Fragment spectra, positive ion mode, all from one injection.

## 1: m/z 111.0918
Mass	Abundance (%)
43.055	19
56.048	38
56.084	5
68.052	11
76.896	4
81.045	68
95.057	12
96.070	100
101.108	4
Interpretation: Ion formula C6H11N2+; adduct and structure open. Elutes at 492 s.

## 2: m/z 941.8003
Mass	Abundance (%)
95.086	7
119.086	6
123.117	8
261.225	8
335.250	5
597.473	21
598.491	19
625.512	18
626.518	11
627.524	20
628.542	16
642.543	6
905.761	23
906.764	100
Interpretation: Fragments with one fitting formula: 123.117 C9H15+, 119.086 C9H11+, 95.086 C7H11+. No formula scored well. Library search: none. Elutes at 497 s.

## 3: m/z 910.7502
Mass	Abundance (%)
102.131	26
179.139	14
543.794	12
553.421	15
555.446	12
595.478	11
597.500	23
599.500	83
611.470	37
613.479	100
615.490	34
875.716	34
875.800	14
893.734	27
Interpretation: Ion formula C57H100NO7+; adduct and structure open. This scan alone may not settle the call. Elutes at 497 s.

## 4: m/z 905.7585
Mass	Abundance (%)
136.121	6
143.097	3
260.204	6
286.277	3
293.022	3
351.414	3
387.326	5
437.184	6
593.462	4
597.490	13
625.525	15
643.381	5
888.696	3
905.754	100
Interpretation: Best ion formula, uncertain: C59H101O6+. Elutes at 499 s.

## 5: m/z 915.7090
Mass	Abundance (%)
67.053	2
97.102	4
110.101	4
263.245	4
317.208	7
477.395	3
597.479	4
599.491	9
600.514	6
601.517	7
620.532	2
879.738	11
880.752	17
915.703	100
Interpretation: Best ion formula, uncertain: C57H96NaO7+. This ion alone may not settle the call. Elutes at 500 s.

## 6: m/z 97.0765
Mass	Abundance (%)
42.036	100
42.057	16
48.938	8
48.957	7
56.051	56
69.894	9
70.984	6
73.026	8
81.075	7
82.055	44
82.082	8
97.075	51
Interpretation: Ion formula C5H9N2+; adduct and structure open. Some main peaks are unassigned, so the spectrum may be mixed. Elutes at 500 s.

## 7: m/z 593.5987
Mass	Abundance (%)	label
99.871	5
111.114	17
192.027	10
264.198	4
303.880	5
309.317	15
310.309	100	C20H40NO+
311.302	4
318.775	5
327.337	46	C20H43N2O+
327.391	12
Interpretation: Likely formula C38H76N2O2 ([M+H]+, ion C38H77N2O2+). Likely class: Fatty Acyls. (p = 0.84). Elutes at 506 s.
Possible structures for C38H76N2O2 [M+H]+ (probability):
  CCCCCCCCCCCCCCCCCC(=O)NCCNC(=O)CCCCCCCCCCCCCCCCC (0.39)
  CC(C)CCCCCCCCCCCCCCC(=O)NCCNC(=O)CCCCCCCCCCCCCCC(C)C (0.07)
  other (0.54)

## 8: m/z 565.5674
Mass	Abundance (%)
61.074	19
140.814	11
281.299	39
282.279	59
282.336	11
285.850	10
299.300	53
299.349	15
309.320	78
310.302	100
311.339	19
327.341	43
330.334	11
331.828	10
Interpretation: Best ion formula, uncertain: C36H73N2O2+. Some main peaks are unassigned, so the spectrum may be mixed. Elutes at 508 s.

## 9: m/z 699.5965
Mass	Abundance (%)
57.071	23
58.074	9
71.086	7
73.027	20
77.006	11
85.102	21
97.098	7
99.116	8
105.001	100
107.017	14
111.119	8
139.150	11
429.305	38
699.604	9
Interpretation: Fragments with one fitting formula: 99.116 C7H15+. No formula scored well. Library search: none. Elutes at 511 s.

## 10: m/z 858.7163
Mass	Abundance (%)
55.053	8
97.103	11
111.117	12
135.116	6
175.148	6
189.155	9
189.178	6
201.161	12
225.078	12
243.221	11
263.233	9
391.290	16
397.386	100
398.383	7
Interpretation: Best ion formula, uncertain: C53H96NO7+. This scan alone may not settle the call. Elutes at 512 s.

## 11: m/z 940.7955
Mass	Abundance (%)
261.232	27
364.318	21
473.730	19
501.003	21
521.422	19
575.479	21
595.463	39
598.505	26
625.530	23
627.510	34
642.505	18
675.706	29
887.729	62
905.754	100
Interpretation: Best ion formula, uncertain: C59H106NO7+. This scan alone may not settle the call. Elutes at 514 s.

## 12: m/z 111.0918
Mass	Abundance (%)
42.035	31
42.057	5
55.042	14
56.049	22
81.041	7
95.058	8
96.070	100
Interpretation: Ion formula C6H11N2+; adduct and structure open. This scan alone may not settle the call. Some main peaks are unassigned, so the spectrum may be mixed. Elutes at 517 s.

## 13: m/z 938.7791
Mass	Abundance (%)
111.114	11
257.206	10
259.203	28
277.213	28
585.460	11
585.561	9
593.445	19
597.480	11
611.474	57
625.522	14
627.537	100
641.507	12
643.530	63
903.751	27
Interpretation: Ion formula C59H104NO7+; adduct and structure open. This scan alone may not settle the call. Elutes at 528 s.

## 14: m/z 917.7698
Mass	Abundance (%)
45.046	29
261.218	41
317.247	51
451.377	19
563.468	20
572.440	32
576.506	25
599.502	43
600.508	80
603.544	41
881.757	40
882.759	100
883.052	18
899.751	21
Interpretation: Best ion formula, uncertain: C52H106N2O8P+. Elutes at 529 s.

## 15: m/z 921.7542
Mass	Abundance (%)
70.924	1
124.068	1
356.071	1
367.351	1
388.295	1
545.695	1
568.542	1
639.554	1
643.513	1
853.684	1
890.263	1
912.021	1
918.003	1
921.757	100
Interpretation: Best ion formula, uncertain: C59H101O7+. This ion alone may not settle the call. Elutes at 531 s.

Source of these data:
Organism or sample type: Arabidopsis thaliana
Run details: method: Q-TOF positive MS/MS; genotype: transgenic line 133 (introduced gene)
Study: Metabolomics Workbench ST000320 - GNPS - Single treatment gene impact on Arabidopsis metabolites
